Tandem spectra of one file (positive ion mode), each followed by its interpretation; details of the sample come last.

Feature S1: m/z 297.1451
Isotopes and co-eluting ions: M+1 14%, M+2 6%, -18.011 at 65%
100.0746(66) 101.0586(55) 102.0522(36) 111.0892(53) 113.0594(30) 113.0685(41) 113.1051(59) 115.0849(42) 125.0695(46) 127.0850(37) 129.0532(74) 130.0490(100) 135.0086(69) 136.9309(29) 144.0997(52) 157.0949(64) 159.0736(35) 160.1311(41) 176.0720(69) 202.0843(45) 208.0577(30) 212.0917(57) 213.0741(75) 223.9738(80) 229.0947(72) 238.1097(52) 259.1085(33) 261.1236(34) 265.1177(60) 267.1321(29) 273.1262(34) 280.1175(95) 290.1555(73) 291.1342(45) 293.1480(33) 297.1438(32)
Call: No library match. No confident formula. Mass differences fit NH3 to 280.1175, CH4O to 265.1177, 2 H2O to 261.1236. Small ions: 130.0490 C5H8NO3+, 115.0849 C5H11N2O+, 113.0594 C6H9O2+. tR 11.6 min. Energy setting: 21.

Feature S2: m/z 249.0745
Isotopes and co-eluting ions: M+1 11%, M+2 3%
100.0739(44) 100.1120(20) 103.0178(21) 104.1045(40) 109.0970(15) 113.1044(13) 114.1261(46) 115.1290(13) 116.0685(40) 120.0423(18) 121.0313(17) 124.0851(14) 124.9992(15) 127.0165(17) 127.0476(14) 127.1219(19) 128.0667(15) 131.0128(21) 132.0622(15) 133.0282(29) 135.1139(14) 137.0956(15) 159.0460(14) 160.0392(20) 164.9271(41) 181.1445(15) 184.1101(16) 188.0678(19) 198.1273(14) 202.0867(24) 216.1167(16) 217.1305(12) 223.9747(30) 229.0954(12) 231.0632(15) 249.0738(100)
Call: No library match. No confident formula. Mass differences fit H2O to 231.0632, C6H10O4 to 103.0178. Small ions: 137.0956 C9H13O+, 124.0851 C6H10N3+, 100.1120 C6H14N+. tR 11.8 min. Energy setting: 17.

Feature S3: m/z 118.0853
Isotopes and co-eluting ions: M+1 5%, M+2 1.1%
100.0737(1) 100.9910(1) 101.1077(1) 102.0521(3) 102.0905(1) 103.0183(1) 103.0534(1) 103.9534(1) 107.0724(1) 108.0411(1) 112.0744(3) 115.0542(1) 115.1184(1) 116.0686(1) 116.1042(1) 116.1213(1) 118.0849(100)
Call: Composition C5H12NO2+; not identified further. This scan alone may not settle the call. tR 11.6 min. Energy setting: 7.

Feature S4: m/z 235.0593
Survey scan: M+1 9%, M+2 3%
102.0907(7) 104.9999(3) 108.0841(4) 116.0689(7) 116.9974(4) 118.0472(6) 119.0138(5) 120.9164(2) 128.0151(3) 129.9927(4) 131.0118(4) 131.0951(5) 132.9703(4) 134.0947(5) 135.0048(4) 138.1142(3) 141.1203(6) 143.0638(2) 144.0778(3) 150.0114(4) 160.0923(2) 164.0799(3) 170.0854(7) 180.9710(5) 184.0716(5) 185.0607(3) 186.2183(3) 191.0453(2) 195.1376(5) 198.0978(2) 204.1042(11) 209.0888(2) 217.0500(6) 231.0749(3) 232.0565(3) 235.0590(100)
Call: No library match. No confident formula. Small ions: 116.0689 C5H10NO2+, 102.0907 C5H12NO+. tR 11.8 min. Energy setting: 16.

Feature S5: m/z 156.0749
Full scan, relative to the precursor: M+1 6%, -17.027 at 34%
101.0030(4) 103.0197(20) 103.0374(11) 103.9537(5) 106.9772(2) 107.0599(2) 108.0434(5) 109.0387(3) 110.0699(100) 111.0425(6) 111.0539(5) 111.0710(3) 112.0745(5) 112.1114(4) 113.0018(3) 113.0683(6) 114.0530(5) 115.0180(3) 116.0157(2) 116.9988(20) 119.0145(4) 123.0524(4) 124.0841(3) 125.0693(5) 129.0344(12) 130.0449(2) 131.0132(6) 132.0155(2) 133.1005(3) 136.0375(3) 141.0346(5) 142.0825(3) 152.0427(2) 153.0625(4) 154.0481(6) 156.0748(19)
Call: [M+H]+ of C6H9N3O2, probably histidine, NC(Cc1c[nH]cn1)C(=O)O. Likely class: Carboxylic acids and derivatives. Confidence 0.89. tR 11.7 min. Energy setting: 10.
Peak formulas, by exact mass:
110.0699: C5H8N3+ histidine immonium
111.0539: C5H7N2O+ loss of CH3NO
114.0530: C5H8NO2+ loss of CH2N2
156.0748: C6H10N3O2+ (precursor)
Ranked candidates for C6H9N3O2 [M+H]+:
histidine, NC(Cc1c[nH]cn1)C(=O)O (89%)
none of these (11%)

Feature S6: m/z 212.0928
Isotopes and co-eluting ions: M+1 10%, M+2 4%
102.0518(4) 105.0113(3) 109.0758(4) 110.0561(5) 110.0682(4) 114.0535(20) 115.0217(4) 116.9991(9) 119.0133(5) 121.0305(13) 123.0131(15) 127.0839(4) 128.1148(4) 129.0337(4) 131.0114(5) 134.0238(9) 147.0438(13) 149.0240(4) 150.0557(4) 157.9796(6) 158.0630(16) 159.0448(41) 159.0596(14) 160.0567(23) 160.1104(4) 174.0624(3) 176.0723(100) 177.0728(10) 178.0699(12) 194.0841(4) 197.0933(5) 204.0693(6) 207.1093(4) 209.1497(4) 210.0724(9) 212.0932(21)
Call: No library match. No confident formula. Mass differences fit 2 H2O to 176.0723, C3H9NO2 to 121.0305. tR 11.8 min. Energy setting: 14.5.

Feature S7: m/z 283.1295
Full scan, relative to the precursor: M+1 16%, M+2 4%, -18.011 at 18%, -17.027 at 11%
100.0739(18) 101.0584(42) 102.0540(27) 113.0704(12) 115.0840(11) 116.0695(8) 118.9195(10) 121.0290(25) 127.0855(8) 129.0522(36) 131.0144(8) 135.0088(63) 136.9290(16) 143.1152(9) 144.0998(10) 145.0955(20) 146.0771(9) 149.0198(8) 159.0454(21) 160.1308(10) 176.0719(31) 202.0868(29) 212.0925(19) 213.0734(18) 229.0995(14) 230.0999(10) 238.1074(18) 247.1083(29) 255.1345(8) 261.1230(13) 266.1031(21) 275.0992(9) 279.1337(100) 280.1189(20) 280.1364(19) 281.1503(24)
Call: Reads as metal adduct ion. Confidence 0.54. tR 11.8 min. Energy setting: 20.

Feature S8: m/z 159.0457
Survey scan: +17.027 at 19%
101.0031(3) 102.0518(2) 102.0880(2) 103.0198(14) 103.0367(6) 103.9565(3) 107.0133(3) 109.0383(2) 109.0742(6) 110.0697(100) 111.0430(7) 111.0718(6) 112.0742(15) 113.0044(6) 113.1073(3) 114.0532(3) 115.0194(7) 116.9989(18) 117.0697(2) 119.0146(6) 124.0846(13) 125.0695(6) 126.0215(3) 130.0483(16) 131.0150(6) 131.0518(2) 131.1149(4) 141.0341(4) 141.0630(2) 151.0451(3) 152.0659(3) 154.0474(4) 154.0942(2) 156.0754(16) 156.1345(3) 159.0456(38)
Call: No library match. No confident formula. Mass differences fit C3H6 to 116.9989. Small ions: 110.0697 C5H8N3+. tR 11.6 min. Energy setting: 10.

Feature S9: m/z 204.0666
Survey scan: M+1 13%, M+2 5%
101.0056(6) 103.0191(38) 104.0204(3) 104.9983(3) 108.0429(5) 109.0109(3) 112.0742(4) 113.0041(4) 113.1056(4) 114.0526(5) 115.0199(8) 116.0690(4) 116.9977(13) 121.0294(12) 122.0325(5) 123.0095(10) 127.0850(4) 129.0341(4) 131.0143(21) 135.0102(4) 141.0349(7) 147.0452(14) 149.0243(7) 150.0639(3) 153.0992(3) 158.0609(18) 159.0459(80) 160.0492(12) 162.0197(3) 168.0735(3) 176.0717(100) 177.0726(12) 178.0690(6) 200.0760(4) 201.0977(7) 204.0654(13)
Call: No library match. No confident formula. Mass differences fit CO to 176.0717, CH3NO to 159.0459, CH2O2 to 158.0609. tR 11.7 min. Energy setting: 14.

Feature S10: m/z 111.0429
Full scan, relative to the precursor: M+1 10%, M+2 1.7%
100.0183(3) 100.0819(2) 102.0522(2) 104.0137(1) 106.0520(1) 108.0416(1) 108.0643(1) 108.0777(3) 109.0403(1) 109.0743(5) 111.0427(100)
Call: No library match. No confident formula. tR 11.7 min. Energy setting: 6.

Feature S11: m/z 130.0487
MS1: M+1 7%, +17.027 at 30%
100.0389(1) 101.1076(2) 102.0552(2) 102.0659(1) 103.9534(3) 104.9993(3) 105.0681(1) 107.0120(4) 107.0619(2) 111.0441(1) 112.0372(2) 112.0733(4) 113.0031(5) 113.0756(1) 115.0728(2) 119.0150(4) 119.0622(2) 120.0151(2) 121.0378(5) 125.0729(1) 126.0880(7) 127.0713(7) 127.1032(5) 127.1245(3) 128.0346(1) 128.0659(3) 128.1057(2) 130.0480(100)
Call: Ion formula probably C5H8NO3+. tR 11.8 min. Energy setting: 8.

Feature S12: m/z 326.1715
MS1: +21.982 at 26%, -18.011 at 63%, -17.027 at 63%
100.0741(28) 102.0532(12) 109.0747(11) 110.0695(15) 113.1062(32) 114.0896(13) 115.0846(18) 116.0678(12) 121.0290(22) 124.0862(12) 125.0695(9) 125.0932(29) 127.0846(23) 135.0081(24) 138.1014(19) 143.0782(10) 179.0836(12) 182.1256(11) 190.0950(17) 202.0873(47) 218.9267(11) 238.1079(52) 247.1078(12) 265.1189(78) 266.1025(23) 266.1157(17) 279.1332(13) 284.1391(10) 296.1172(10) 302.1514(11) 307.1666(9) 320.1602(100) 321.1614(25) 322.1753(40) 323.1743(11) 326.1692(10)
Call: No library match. No confident formula. Small ions: 113.1062 C6H13N2+, 110.0695 C5H8N3+, 109.0747 C6H9N2+, 102.0532 C4H8NO2+. tR 11.7 min. Energy setting: 24.

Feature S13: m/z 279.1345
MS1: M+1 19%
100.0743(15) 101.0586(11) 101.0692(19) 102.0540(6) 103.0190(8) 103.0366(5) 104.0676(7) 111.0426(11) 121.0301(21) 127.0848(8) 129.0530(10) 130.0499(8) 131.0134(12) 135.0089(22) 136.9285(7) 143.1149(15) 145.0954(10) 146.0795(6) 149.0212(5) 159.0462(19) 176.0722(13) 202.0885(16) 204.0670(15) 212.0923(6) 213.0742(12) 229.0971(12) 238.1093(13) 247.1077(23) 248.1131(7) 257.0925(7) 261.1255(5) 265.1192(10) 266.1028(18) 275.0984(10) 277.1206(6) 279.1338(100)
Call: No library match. No confident formula. Mass differences fit CH4O to 247.1077. Small ions: 146.0795 C6H12NO3+, 145.0954 C6H13N2O2+, 102.0540 C4H8NO2+, 101.0692 C4H9N2O+. tR 11.6 min. Energy setting: 20.

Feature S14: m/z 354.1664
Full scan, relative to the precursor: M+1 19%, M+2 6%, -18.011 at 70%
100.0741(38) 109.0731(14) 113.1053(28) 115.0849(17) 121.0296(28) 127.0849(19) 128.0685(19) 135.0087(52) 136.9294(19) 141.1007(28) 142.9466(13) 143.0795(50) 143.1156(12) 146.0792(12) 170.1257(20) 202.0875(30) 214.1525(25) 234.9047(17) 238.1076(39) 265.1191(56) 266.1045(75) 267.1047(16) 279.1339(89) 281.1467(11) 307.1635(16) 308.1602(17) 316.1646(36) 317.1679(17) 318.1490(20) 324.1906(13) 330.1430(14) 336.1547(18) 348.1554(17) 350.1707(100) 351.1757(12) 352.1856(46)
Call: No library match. No confident formula. Mass differences fit H2O to 336.1547, CH2O2 to 308.1602, C2H5NO2 to 279.1339. Small ions: 146.0792 C6H12NO3+, 143.0795 C6H11N2O2+, 115.0849 C5H11N2O+. tR 11.7 min. Energy setting: 26.

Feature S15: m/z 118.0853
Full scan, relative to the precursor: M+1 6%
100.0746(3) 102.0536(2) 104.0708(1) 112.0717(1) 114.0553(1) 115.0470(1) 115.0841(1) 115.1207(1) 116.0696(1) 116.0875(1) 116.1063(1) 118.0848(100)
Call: Composition C5H12NO2+; not identified further. tR 11.8 min. Energy setting: 7.

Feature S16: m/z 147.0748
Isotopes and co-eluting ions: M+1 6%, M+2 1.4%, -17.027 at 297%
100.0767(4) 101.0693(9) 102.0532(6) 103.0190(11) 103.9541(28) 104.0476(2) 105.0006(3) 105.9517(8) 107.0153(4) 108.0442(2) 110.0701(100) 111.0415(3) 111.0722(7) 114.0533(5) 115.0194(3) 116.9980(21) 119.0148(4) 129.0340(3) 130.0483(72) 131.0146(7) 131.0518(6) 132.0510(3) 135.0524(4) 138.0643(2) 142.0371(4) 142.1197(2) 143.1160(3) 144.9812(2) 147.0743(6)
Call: Ion formula probably C5H11N2O3+. This spectrum alone may not be enough to confirm it. Some main peaks are unassigned, so the spectrum may be mixed. tR 11.6 min. Energy setting: 9.3.

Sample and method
Organism: Homo sapiens
Mass spectrometer: Agilent 6550 QTOF
Sample: material: follicular fluid; method: HILIC positive mode; clinical group: unexplained infertility; sample source: Follicular fluid; fertility status: UI
Project: Dysregulated Follicular Fluid Metabolism in Women with Unexplained Infertility
